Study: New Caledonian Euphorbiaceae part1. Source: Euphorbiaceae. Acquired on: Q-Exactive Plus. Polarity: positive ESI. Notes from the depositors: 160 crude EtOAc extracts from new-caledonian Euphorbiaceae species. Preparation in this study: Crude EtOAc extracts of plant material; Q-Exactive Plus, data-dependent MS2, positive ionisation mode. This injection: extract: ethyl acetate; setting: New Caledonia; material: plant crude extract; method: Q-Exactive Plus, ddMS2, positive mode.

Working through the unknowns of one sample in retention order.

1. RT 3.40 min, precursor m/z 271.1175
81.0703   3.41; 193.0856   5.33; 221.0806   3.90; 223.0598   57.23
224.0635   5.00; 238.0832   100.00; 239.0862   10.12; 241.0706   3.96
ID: No annotation.

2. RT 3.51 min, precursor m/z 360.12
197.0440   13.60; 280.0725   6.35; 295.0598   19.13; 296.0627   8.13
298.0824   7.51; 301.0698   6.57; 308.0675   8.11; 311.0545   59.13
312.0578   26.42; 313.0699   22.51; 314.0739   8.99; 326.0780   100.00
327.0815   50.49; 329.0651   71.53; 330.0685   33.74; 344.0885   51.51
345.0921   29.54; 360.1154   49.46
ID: No annotation.

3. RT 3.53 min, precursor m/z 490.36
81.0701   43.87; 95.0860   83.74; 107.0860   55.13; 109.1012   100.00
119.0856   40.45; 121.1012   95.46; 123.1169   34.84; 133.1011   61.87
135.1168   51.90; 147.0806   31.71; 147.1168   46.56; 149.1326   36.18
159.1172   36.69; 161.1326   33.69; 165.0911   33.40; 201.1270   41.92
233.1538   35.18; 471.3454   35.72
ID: Best ion formula, uncertain: C30H49O5+. The selected precursor is its M+1 isotope peak.

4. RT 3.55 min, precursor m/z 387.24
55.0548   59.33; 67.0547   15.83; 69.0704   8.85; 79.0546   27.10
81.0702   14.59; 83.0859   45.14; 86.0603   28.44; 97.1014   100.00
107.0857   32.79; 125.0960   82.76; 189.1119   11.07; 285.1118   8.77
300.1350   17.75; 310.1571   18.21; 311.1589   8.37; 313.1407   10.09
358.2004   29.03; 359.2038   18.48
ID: Small ions: 107.0857 C8H11+, 97.1014 C7H13+, 86.0603 C4H8NO+, 83.0859 C6H11+, 81.0702 C6H9+, 79.0546 C6H7+, 69.0704 C5H9+, 67.0547 C5H7+, 55.0548 C4H7+.

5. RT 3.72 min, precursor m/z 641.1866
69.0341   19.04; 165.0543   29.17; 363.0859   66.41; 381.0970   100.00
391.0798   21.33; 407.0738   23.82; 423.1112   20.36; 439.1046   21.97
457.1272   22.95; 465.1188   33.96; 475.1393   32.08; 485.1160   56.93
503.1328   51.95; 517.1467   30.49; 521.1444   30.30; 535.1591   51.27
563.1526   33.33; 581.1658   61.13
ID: Small ions: 69.0341 C4H5O+.

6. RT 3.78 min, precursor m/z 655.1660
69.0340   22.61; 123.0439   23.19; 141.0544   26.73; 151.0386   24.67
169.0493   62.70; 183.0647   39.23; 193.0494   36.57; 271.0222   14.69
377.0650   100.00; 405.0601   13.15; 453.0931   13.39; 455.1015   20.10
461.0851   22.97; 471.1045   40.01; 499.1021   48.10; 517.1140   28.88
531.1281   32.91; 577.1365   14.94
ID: Small ions: 69.0340 C4H5O+.

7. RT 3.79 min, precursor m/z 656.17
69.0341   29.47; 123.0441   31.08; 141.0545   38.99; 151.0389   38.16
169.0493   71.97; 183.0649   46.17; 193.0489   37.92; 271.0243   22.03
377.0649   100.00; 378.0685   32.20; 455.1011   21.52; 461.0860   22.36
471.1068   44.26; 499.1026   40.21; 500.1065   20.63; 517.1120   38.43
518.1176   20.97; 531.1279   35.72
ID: Best ion formula, uncertain: C32H31O15+. The selected precursor is its M+1 isotope peak.

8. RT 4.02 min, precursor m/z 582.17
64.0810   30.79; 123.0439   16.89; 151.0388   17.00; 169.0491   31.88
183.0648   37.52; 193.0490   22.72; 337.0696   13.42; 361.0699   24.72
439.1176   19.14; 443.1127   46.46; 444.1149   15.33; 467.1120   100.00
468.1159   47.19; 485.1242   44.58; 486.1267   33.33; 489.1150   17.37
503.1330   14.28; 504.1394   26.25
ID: Ion C30H29O12+, likely [M+H]+ of C30H28O12; structure open. The selected precursor is its M+1 isotope peak.

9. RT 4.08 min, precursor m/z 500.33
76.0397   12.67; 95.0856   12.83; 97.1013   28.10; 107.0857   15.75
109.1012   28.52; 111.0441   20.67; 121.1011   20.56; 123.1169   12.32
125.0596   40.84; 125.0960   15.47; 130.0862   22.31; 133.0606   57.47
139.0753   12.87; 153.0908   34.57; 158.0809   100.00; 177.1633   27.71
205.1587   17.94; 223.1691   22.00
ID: Small ions: 111.0441 C6H7O2+, 109.1012 C8H13+, 107.0857 C8H11+, 97.1013 C7H13+, 95.0856 C7H11+, 76.0397 C2H6NO2+.

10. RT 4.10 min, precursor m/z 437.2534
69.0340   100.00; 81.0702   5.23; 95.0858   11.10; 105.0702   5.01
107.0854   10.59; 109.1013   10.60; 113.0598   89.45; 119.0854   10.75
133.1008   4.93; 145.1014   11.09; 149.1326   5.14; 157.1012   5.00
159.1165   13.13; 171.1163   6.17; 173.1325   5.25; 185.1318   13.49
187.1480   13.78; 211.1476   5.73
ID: Small ions: 173.1325 C13H17+, 171.1163 C13H15+, 159.1165 C12H15+, 157.1012 C12H13+, 149.1326 C11H17+, 145.1014 C11H13+, 119.0854 C9H11+, 113.0598 C6H9O2+, 109.1013 C8H13+, 107.0854 C8H11+, 105.0702 C8H9+, 95.0858 C7H11+, 81.0702 C6H9+, 69.0340 C4H5O+.

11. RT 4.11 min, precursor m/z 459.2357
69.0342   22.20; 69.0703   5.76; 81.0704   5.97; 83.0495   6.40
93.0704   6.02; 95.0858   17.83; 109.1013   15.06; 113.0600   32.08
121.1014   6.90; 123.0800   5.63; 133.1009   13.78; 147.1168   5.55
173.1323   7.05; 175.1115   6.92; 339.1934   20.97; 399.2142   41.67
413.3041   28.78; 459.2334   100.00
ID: Small ions: 173.1323 C13H17+, 113.0600 C6H9O2+, 109.1013 C8H13+, 95.0858 C7H11+, 93.0704 C7H9+, 83.0495 C5H7O+, 81.0704 C6H9+, 69.0703 C5H9+, 69.0342 C4H5O+.

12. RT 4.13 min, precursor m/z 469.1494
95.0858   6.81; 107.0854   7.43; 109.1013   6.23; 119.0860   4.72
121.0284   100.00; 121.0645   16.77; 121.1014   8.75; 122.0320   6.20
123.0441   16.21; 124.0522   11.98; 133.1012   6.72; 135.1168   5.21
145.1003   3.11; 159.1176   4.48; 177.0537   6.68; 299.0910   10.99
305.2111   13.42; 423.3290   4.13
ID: Small ions: 123.0441 C7H7O2+, 109.1013 C8H13+, 107.0854 C8H11+, 95.0858 C7H11+.

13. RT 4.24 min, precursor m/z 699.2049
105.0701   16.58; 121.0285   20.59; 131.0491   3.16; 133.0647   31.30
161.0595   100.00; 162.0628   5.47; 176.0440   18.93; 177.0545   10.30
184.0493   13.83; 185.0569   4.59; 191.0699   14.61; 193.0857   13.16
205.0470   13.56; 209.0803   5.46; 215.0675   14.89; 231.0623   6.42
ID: Small ions: 105.0701 C8H9+.

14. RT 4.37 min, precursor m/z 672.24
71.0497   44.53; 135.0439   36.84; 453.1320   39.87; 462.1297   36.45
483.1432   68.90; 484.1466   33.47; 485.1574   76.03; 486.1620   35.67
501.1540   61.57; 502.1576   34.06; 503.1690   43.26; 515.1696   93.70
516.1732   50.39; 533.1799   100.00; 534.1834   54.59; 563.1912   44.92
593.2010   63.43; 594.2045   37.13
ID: Small ions: 71.0497 C4H7O+.

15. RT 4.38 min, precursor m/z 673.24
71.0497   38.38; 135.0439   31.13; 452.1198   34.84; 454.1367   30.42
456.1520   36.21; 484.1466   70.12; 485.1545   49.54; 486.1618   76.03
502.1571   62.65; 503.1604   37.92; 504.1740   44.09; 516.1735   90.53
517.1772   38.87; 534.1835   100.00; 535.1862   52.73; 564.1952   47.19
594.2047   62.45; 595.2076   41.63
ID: Small ions: 71.0497 C4H7O+.

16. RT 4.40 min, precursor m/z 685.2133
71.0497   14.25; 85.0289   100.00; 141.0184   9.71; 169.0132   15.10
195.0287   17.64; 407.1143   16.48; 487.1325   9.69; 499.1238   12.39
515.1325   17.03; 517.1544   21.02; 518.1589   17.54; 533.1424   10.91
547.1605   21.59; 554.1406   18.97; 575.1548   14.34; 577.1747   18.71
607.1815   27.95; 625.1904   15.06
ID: Small ions: 85.0289 C4H5O2+, 71.0497 C4H7O+.

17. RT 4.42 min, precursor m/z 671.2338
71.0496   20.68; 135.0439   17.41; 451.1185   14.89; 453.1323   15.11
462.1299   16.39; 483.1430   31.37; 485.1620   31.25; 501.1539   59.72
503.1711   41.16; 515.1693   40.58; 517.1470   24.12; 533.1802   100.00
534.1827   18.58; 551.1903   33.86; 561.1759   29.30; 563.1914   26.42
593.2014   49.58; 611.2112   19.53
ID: Small ions: 71.0496 C4H7O+.

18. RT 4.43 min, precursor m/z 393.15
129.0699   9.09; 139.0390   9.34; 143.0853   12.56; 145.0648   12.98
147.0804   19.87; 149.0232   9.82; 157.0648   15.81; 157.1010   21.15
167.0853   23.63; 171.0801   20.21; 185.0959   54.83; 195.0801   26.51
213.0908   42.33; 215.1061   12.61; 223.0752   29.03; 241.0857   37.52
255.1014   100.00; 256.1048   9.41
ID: Small ions: 157.1010 C12H13+, 143.0853 C11H11+, 139.0390 C7H7O3+, 129.0699 C10H9+.

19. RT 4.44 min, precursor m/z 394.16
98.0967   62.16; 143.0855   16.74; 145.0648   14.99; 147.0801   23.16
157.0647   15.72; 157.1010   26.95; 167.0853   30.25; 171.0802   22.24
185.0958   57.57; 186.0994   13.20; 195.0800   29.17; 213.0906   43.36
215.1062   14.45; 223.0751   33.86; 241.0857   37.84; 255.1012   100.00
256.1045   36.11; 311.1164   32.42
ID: Small ions: 157.1010 C12H13+, 143.0855 C11H11+, 98.0967 C6H12N+.

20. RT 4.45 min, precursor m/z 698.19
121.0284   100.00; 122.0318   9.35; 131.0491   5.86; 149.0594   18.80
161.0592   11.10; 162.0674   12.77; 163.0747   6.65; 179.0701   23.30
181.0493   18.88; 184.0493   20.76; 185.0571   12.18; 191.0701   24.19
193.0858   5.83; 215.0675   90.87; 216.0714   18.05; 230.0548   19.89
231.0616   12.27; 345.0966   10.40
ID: Ion C36H34NaO13+, likely [M+Na]+ of C36H34O13; structure open. The selected precursor is its M+1 isotope peak.

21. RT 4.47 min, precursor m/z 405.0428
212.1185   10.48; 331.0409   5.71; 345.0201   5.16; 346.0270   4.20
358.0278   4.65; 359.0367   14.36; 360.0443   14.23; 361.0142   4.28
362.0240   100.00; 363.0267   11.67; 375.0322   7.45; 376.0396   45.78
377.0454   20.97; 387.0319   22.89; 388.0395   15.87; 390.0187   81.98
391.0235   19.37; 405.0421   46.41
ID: Unassigned.

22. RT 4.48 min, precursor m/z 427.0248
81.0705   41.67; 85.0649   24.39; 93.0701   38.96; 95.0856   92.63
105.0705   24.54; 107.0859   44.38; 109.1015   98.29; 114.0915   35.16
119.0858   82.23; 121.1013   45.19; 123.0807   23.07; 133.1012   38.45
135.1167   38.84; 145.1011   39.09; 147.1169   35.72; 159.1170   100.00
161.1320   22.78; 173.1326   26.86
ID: Small ions: 173.1326 C13H17+, 161.1320 C12H17+, 159.1170 C12H15+, 145.1011 C11H13+, 123.0807 C8H11O+, 119.0858 C9H11+, 114.0915 C6H12NO+, 109.1015 C8H13+, 107.0859 C8H11+, 105.0705 C8H9+, 95.0856 C7H11+, 93.0701 C7H9+, 85.0649 C5H9O+, 81.0705 C6H9+.

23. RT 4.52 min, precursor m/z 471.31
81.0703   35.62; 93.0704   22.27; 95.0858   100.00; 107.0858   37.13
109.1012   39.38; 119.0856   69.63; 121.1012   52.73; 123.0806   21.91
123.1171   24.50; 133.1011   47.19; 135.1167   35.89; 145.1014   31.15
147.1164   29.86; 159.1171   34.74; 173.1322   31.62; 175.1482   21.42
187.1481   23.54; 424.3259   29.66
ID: Small ions: 173.1322 C13H17+, 159.1171 C12H15+, 145.1014 C11H13+, 123.0806 C8H11O+, 119.0856 C9H11+, 109.1012 C8H13+, 107.0858 C8H11+, 95.0858 C7H11+, 93.0704 C7H9+, 81.0703 C6H9+.

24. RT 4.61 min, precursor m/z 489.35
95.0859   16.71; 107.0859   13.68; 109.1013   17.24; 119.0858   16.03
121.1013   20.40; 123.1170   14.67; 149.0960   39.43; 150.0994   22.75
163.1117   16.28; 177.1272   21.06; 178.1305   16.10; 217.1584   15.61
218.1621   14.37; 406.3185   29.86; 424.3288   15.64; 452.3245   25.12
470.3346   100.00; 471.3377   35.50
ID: Small ions: 119.0858 C9H11+, 109.1013 C8H13+, 107.0859 C8H11+, 95.0859 C7H11+.

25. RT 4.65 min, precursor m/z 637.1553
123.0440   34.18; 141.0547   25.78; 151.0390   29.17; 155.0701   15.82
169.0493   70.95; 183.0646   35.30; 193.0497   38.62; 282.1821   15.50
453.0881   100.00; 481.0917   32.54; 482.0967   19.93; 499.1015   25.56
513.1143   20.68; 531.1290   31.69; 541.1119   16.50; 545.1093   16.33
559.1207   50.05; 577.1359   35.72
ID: Small ions: 141.0547 C7H9O3+.
